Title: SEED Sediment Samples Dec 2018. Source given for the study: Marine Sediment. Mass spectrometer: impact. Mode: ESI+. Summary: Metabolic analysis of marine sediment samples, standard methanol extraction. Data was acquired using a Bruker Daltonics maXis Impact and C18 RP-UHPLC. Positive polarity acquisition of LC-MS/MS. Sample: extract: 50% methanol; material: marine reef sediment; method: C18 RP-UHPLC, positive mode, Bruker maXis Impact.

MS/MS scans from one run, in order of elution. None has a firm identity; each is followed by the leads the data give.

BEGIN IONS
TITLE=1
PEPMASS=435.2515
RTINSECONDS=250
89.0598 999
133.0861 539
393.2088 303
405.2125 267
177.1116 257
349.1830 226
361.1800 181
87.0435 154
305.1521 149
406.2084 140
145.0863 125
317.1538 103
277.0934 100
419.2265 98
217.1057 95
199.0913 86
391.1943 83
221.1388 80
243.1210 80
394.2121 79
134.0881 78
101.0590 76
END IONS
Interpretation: Low-mass fragments fit 145.0863 C7H13O3+, 133.0861 C6H13O3+, 89.0598 C4H9O2+, 87.0435 C4H7O2+. Formula: undetermined. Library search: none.

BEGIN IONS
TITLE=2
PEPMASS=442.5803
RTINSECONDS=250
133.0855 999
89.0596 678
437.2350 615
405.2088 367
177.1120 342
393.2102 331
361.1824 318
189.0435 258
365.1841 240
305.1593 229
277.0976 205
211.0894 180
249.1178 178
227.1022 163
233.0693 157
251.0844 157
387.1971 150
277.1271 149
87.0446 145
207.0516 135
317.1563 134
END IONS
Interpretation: Low-mass fragments fit 133.0855 C6H13O3+, 89.0596 C4H9O2+. Formula: undetermined. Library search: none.

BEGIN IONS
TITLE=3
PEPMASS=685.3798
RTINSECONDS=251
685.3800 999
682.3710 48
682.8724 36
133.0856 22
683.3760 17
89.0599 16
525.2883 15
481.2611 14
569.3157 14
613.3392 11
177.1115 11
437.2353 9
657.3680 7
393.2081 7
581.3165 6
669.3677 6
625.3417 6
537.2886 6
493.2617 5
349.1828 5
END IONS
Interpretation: Low-mass fragments fit 133.0856 C6H13O3+, 89.0599 C4H9O2+. Formula: undetermined. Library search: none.

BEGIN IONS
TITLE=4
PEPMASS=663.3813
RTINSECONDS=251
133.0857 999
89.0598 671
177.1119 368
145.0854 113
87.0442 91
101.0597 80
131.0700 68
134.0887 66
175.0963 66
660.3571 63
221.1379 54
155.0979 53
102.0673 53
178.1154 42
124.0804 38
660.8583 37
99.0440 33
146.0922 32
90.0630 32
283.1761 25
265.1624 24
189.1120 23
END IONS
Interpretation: Low-mass fragments fit 145.0854 C7H13O3+, 133.0857 C6H13O3+, 131.0700 C6H11O3+, 101.0597 C5H9O2+, 89.0598 C4H9O2+, 87.0442 C4H7O2+. Formula: undetermined. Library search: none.

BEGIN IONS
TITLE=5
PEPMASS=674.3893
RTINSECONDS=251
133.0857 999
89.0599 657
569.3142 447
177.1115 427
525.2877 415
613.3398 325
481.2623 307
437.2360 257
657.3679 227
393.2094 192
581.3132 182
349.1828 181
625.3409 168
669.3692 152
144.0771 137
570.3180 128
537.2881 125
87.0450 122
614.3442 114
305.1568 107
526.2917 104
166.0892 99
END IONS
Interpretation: Low-mass fragments fit 133.0857 C6H13O3+, 89.0599 C4H9O2+. Formula: undetermined. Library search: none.

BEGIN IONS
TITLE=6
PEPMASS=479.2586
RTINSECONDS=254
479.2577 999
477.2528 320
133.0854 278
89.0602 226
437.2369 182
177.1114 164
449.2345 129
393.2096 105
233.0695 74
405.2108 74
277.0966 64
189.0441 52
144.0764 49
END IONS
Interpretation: Low-mass fragments fit 144.0764 C5H10N3O2+, 133.0854 C6H13O3+, 89.0602 C4H9O2+. Formula: undetermined. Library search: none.

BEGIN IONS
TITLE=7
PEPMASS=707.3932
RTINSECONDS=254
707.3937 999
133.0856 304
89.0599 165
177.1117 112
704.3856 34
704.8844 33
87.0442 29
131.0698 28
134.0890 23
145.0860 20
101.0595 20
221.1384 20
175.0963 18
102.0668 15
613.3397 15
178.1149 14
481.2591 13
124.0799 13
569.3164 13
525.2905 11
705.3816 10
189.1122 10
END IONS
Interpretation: Low-mass fragments fit 145.0860 C7H13O3+, 133.0856 C6H13O3+, 131.0698 C6H11O3+, 101.0595 C5H9O2+, 89.0599 C4H9O2+, 87.0442 C4H7O2+. Formula: undetermined. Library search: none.

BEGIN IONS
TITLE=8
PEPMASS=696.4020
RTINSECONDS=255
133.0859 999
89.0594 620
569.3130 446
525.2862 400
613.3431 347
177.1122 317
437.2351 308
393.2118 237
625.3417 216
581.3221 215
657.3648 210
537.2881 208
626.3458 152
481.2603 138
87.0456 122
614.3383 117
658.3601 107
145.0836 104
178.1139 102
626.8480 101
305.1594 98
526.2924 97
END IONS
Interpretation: Ion formula C29H62NO17+; adduct and structure open. This scan alone may not settle the call.
